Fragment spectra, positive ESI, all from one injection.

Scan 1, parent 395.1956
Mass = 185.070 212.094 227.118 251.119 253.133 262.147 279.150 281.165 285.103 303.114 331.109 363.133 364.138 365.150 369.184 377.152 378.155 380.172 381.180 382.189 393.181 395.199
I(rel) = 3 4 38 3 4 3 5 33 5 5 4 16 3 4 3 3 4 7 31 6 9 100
Best ion formula, uncertain: C23H27N2O4+. (p = 0.54). tR 11.5 min.
Peak assignments: 185.070 C11H9N2O+; 212.094 C13H12N2O+•; 227.118 C14H15N2O+; 251.119 C16H15N2O+; 253.133 C16H17N2O+; 279.150 C18H19N2O+; 281.165 C18H21N2O+; 365.150 C21H21N2O4+ (C2H6 lost); 380.172 C22H24N2O4+•; 381.180 C22H25N2O4+ (CH2 lost); 382.189 C22H26N2O4+•; 395.199 C23H27N2O4+ (precursor)

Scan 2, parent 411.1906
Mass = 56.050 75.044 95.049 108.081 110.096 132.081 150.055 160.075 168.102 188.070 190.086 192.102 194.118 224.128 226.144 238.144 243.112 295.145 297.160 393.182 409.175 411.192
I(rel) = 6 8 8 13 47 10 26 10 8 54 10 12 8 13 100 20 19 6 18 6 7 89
Likely formula C23H26N2O5 ([M+H]+, ion C23H27N2O5+). (p = 0.87). tR 11.3 min.
Peak assignments: 56.050 C3H6N+; 75.044 C3H7O2+; 95.049 C6H7O+; 108.081 C7H10N+; 110.096 C7H12N+; 132.081 C9H10N+; 150.055 C8H8NO2+; 160.075 C10H10NO+; 168.102 C9H14NO2+; 188.070 C11H10NO2+; 190.086 C11H12NO2+; 192.102 C11H14NO2+; 194.118 C11H16NO2+; 224.128 C12H18NO3+; 226.144 C12H20NO3+; 238.144 C13H20NO3+; 243.112 C14H15N2O2+; 295.145 C18H19N2O2+; 297.160 C18H21N2O2+; 393.182 C23H25N2O4+ (H2O lost); 411.192 C23H27N2O5+ (precursor)

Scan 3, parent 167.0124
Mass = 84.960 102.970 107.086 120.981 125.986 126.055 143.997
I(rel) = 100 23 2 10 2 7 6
Probably not a sample metabolite as such: calcium adduct ion, CaC5H7N2O2+. (p = 0.89). tR 11.4 min.

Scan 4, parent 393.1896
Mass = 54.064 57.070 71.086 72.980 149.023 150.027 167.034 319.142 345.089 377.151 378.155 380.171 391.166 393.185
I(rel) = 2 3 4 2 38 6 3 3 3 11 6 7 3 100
Small ions: 71.086 C5H11+, 57.070 C4H9+. No confident formula. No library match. tR 11.6 min.

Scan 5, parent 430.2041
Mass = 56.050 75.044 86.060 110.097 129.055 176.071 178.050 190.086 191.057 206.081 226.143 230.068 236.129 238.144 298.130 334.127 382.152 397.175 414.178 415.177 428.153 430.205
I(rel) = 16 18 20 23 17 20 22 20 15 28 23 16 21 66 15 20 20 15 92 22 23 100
Small ions: 110.097 C7H12N+, 86.060 C4H8NO+, 75.044 C3H7O2+, 56.050 C3H6N+. No confident formula. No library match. tR 11.2 min.

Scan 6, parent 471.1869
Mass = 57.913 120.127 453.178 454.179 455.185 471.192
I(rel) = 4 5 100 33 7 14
Best ion formula, uncertain: C23H32KN2O6+. Another ion of the same compound would help confirm this. (p = 0.57). tR 11.3 min.
Peak assignments: 453.178 C23H30KN2O5+ (H2O lost); 471.192 C23H32KN2O6+ (precursor)

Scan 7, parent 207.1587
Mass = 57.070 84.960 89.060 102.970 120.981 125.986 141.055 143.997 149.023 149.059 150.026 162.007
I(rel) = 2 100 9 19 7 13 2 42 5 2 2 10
Best ion formula, uncertain: C10H23O4+. The call may need more than this one scan. Much of the strong signal is not assigned to this ion. tR 11.5 min.

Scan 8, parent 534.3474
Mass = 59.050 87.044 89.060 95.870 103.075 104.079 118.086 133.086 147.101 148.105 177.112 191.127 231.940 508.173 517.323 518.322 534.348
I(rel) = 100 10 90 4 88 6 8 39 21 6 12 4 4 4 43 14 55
[M+NH4]+ of C23H48O12, probably COCCOCCOCCOCCOCCOCCOCCOCCOCCOCCOCCO. Class: Organooxygen compounds. (p = 0.71). tR 11.4 min.
Chance of each structure for C23H48O12 [M+NH4]+: COCCOCCOCCOCCOCCOCCOCCOCCOCCOCCOCCO (71%); not listed (29%)
Peak assignments: 59.050 C3H7O+; 87.044 C4H7O2+; 89.060 C4H9O2+; 103.075 C5H11O2+ (*CCOCCOC); 133.086 C6H13O3+; 147.101 C7H15O3+ (*CCOCCOCCOC); 177.112 C8H17O4+; 191.127 C9H19O4+ (*CCOCCOCCOCCOC); 517.323 C23H49O12+ (NH3 lost); 534.348 C23H52NO12+ (precursor)

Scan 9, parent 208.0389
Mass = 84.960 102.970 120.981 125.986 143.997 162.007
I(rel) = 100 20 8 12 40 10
Probably not a sample metabolite as such: calcium adduct ion, CaC7H10N3O2+. (p = 0.80). tR 11.4 min.

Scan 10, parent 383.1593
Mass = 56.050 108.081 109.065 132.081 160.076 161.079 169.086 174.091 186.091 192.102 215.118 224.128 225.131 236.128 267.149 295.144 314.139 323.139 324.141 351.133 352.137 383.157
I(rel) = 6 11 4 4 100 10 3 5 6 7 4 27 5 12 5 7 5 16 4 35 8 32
Likely formula C21H22N2O5 ([M+H]+, ion C21H23N2O5+). (p = 0.81). tR 11.4 min.
Chance of each structure for C21H22N2O5 [M+H]+: COC(=O)C1=COC(C)C2C(=O)N3CCC4(C(=O)Nc5ccccc54)C3CC12 (14%); not listed (86%)
Peak assignments: 56.050 C3H6N+; 108.081 C7H10N+; 109.065 C7H9O+; 160.076 C10H10NO+; 174.091 C11H12NO+; 186.091 C12H12NO+; 192.102 C11H14NO2+; 224.128 C12H18NO3+; 236.128 C13H18NO3+; 267.149 C17H19N2O+; 295.144 C18H19N2O2+ (C3H4O3 lost); 314.139 C18H20NO4+ (C3H3NO lost); 323.139 C19H19N2O3+ (C2H4O2 lost); 351.133 C20H19N2O4+ (CH4O lost); 383.157 C21H23N2O5+ (precursor)

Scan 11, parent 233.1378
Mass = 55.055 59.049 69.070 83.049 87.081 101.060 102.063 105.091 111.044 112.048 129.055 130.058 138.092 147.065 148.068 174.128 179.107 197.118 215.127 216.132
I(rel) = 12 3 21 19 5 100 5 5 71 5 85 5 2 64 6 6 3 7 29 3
[M+H]+ of C11H20O5; best candidate, uncertain: neopentyl glycol adipate, CC(C)(CO)COC(=O)CCCCC(=O)O. Class: Hydroxy acids and derivatives. (p = 0.51). tR 11.3 min.
Chance of each structure for C11H20O5 [M+H]+: neopentyl glycol adipate, CC(C)(CO)COC(=O)CCCCC(=O)O (51%); 6-(3-hydroxypentoxy)-6-oxohexanoic acid, CCC(O)CCOC(=O)CCCCC(=O)O (4%); not listed (45%)
Peak assignments: 55.055 C4H7+; 69.070 C5H9+; 83.049 C5H7O+; 87.081 C5H11O+; 101.060 C5H9O2+; 105.091 C5H13O2+; 111.044 C6H7O2+; 129.055 C6H9O3+; 147.065 C6H11O4+ (C5H10O lost); 197.118 C11H17O3+ (2 H2O lost); 215.127 C11H19O4+ (H2O lost)

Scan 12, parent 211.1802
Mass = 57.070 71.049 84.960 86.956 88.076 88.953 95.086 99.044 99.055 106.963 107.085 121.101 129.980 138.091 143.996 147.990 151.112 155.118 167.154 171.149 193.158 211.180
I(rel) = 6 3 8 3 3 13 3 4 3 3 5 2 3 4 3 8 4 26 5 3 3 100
Best ion formula, uncertain: C12H23N2O+. The call may need more than this one scan. (p = 0.68). tR 11.5 min.
Peak assignments: 57.070 C4H9+; 71.049 C4H7O+; 88.076 C4H10NO+; 95.086 C7H11+; 99.055 C4H7N2O+; 107.085 C8H11+; 121.101 C9H13+ (C3H10N2O lost); 138.091 C8H12NO+ (C4H11N lost); 151.112 C10H15O+ (C2H8N2 lost); 155.118 C8H15N2O+ (C4H8 lost); 167.154 C10H19N2+ (C2H4O lost); 171.149 C9H19N2O+ (C3H4 lost); 211.180 C12H23N2O+ (precursor)

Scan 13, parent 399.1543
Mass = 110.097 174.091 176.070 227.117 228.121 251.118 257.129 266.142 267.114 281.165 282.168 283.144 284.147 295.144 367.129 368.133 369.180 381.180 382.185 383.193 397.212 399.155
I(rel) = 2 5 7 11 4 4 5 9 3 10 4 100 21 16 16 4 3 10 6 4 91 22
Likely formula C21H22N2O6 ([M+H]+, ion C21H23N2O6+). (p = 0.74). tR 11.4 min.
Peak assignments: 174.091 C11H12NO+; 176.070 C10H10NO2+; 227.117 C14H15N2O+; 251.118 C16H15N2O+; 257.129 C15H17N2O2+; 281.165 C18H21N2O+; 283.144 C17H19N2O2+; 295.144 C18H19N2O2+; 367.129 C20H19N2O5+ (CH4O lost); 399.155 C21H23N2O6+ (precursor)

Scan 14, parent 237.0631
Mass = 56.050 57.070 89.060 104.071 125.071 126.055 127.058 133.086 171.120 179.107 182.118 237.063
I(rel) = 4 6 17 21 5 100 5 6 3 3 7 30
Small ions: 104.071 C4H10NO2+, 89.060 C4H9O2+, 57.070 C4H9+. No confident formula. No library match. tR 11.6 min.

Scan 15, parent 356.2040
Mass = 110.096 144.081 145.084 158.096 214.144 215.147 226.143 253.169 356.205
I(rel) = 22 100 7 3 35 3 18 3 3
Best ion formula, uncertain: C21H27N2O3+. The selected precursor is its M+1 isotope peak. (p = 0.89). tR 11.4 min.

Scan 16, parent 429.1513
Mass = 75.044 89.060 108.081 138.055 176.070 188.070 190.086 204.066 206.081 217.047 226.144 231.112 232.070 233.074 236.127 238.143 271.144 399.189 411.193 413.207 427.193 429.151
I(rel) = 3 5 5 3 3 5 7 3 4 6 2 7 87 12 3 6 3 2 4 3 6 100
Small ions: 108.081 C7H10N+, 89.060 C4H9O2+. No confident formula. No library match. tR 11.4 min.

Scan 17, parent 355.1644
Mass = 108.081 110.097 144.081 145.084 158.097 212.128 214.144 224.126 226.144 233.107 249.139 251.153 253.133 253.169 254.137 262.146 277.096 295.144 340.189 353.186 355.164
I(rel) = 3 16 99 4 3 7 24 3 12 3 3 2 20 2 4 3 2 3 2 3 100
Best ion formula, uncertain: C20H23N2O4+. (p = 0.64). tR 11.3 min.
Peak assignments: 110.097 C7H12N+; 144.081 C10H10N+; 212.128 C11H18NO3+; 253.133 C16H17N2O+; 355.164 C20H23N2O4+ (precursor)

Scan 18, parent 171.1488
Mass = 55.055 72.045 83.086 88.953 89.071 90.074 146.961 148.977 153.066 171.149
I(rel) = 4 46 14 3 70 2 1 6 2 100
Likely formula C9H18N2O ([M+H]+, ion C9H19N2O+). (p = 0.89). tR 11.3 min.
Chance of each structure for C9H18N2O [M+H]+: 3-Cyclohexyl-1,1-dimethylurea, CN(C)C(=O)NC1CCCCC1 (14%); not listed (86%)
Peak assignments: 55.055 C4H7+; 72.045 C3H6NO+ (C6H13N lost); 83.086 C6H11+ (C3H8N2O lost); 89.071 C3H9N2O+ (C6H10 lost); 171.149 C9H19N2O+ (precursor)

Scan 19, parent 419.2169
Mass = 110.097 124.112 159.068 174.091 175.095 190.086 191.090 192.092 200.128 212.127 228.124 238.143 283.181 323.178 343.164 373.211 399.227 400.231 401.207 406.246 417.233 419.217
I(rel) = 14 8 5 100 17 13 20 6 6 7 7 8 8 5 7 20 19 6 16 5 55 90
Best ion formula, uncertain: C22H31N2O6+. (p = 0.66). tR 11.5 min.
Peak assignments: 110.097 C7H12N+; 124.112 C8H14N+; 174.091 C11H12NO+; 190.086 C11H12NO2+; 200.128 C10H18NO3+; 212.127 C11H18NO3+; 228.124 C11H18NO4+; 238.143 C13H20NO3+; 283.181 C18H23N2O+; 343.164 C19H23N2O4+ (C3H8O2 lost); 373.211 C21H29N2O4+ (CH2O2 lost); 401.207 C22H29N2O5+ (H2O lost); 419.217 C22H31N2O6+ (precursor)

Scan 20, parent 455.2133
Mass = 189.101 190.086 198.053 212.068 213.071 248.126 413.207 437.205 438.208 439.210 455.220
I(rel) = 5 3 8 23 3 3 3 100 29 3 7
Likely formula C23H32N2O6 ([M+Na]+, ion C23H32N2NaO6+). Another ion of the same compound would help confirm this. (p = 0.89). tR 11.3 min.
Peak assignments: 189.101 C11H13N2O+; 198.053 C10H9NNaO2+; 212.068 C11H11NNaO2+; 437.205 C23H30N2NaO5+ (H2O lost); 455.220 C23H32N2NaO6+ (precursor)

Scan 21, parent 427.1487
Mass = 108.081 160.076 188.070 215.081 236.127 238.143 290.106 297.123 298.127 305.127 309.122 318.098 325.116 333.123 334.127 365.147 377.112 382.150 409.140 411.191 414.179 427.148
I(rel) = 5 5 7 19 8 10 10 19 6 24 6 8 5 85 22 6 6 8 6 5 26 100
Likely formula C22H22N2O7 ([M+H]+, ion C22H23N2O7+). (p = 0.88). tR 11.3 min.
Peak assignments: 108.081 C7H10N+; 160.076 C10H10NO+; 188.070 C11H10NO2+; 215.081 C12H11N2O2+; 236.127 C13H18NO3+; 290.106 C18H14N2O2+•; 297.123 C17H17N2O3+; 305.127 C19H17N2O2+; 309.122 C18H17N2O3+; 318.098 C16H16NO6+; 333.123 C20H17N2O3+ (C2H6O4 lost); 377.112 C21H17N2O5+ (CH6O2 lost); 409.140 C22H21N2O6+ (H2O lost); 427.148 C22H23N2O7+ (precursor)

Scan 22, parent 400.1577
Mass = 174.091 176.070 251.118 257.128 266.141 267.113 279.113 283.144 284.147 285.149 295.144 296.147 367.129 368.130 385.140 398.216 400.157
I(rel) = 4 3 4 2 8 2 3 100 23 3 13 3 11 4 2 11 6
Best ion formula, uncertain: C21H23N2O6+. The selected precursor is its M+1 isotope peak. (p = 0.75). tR 11.3 min.

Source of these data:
Species: Mitragyna speciosa
Mass spectrometer: Q Exactive Plus
Sample metadata: method: positive mode, Q Exactive Plus; material: leaf; strain: red vein
Study: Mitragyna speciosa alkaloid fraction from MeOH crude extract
Keywords: Natural Product
